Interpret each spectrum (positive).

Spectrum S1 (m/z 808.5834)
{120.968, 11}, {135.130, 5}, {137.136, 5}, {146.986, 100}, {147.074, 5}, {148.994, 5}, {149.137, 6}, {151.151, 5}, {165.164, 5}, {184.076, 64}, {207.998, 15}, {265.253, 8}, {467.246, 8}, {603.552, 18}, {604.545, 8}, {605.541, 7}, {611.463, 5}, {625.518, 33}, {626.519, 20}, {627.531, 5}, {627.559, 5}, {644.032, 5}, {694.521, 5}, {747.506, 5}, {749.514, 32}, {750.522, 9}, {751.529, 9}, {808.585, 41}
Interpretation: Likely the lipid PC 38:5 (C46H82NO8P, [M+H]+). RT = 419 s.
Assigned peaks: 120.968 C2H2O4P+ | 146.986 C4H4O4P+ | 165.164 C12H21+ | 184.076 C12H10NO+ | 265.253 C18H33O+ | 694.521 C40H73NO6P+ | 749.514 C43H74O8P+ | 751.529 C43H76O8P+ | 808.585 precursor

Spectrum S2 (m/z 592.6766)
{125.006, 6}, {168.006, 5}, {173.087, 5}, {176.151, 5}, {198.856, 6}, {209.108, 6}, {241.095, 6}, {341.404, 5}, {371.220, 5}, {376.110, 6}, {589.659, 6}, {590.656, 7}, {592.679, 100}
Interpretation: Best ion formula, uncertain: C41H86N+. This scan alone may not settle the call. RT = 436 s

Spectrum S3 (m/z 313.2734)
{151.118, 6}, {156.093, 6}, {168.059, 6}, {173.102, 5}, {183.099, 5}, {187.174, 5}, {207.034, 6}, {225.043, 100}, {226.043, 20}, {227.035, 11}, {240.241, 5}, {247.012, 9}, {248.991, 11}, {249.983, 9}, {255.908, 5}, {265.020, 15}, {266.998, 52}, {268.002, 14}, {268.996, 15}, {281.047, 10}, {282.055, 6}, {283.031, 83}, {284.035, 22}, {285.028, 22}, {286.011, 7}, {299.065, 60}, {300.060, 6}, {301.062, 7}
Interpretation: Likely siloxane background ion. RT = 437 s

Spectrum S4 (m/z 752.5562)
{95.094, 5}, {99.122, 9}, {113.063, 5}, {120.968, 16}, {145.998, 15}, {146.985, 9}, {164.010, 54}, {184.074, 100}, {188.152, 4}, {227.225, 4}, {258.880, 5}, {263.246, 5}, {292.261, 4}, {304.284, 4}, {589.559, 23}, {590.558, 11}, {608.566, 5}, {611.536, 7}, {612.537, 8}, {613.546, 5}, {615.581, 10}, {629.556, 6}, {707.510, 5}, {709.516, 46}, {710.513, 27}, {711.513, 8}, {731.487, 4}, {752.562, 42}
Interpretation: Best ion formula, uncertain: C43H79NO7P+. Likely class: Glycerophospholipids. RT = 467 s.
Assigned peaks: 120.968 C2H2O4P+ | 146.985 C4H4O4P+ | 184.074 C5H15NO4P+ | 589.559 C39H73O3+ | 608.566 C38H74NO4+ | 612.537 C40H70NO3+ | 629.556 C41H73O4+ | 707.510 C41H72O7P+ | 709.516 C41H74O7P+ | 710.513 C40H73NO7P+ | 752.562 precursor

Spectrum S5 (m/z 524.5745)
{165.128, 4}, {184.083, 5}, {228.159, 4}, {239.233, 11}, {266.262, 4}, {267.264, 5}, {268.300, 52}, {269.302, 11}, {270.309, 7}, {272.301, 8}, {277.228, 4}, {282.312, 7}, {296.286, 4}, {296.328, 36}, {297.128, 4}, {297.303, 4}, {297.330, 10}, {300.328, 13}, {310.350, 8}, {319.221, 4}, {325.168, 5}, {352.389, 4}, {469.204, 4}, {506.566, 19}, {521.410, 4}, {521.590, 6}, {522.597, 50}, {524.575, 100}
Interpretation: Likely formula C35H73NO ([M+H]+, ion C35H74NO+). RT = 478 s

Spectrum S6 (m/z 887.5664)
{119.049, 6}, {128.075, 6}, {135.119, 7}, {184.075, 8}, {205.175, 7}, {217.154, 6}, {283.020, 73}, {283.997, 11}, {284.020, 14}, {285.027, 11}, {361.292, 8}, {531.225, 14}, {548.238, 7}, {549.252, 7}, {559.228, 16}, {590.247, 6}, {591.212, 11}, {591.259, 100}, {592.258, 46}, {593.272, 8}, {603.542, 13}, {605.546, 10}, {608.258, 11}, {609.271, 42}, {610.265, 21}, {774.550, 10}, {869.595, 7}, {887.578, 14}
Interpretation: Best ion formula, uncertain: C55H75N4O6+. RT = 479 s.
Structure candidates for C55H74N4O6 [M+H]+, most likely first: Bacteriochlorophyll B, CC=C1c2cc3[nH]c4c(c3C)C(=O)C(C(=O)OC)c4c3nc(cc4[nH]c(cc(n2)C1C)c(C(C)=O)c4C)C(C)C3CCC(=O)OCC=C(C)CCCC(C)CCCC(C)CCCC(C)C, p=0.29 | C=Cc1c2[nH]c(c1C)C=C1NC(=C3c4[nH]c(c(C)c4C(=O)C3C(=O)OC)C=c3[nH]c(c(C=O)c3CC)=C2)C(CCC(=O)OCC=C(C)CCCC(C)CCCC(C)CCCC(C)C)C1C, p=0.04 | something else, p=0.67
Assigned peaks: 119.049 C8H7O+ | 135.119 C10H15+ | 361.292 C27H37+ | 531.225 C29H31N4O6+ | 549.252 C33H33N4O4+ | 559.228 C35H31N2O5+ | 591.259 C35H35N4O5+ | 592.258 C36H36N2O6+• | 593.272 C36H37N2O6+ | 609.271 C35H37N4O6+ | 887.578 precursor

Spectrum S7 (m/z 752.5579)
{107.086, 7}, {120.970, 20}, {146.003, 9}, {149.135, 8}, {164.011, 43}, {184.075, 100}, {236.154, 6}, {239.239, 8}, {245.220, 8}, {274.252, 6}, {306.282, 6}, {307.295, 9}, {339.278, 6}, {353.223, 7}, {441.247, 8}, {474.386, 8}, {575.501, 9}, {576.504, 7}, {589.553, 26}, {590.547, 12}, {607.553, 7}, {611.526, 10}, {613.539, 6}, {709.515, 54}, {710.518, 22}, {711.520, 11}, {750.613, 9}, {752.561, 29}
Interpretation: Best ion formula, uncertain: C43H79NO7P+. RT = 499 s.
Assigned peaks: 107.086 C8H11+ | 120.970 C2H2O4P+ | 164.011 C4H7NO4P+ | 184.075 C5H15NO4P+ | 239.239 C16H31O+ | 306.282 C20H36NO+ | 353.223 C20H34O3P+ | 576.504 C36H66NO4+ | 607.553 C42H71O2+ | 709.515 C41H74O7P+ | 752.561 precursor

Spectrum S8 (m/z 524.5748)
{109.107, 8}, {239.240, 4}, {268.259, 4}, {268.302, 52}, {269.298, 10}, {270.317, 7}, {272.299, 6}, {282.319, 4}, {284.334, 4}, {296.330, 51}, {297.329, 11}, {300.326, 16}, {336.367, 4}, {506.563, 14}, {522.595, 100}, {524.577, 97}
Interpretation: Likely formula C35H73NO ([M+H]+, ion C35H74NO+). RT = 548 s

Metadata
Mass spectrometer: impact
Run type: blank
Title: Trachymyrmex septentrionalis fungus garden colonized with Trichoderma sp JKS1879 JKS1921 and JKS1884
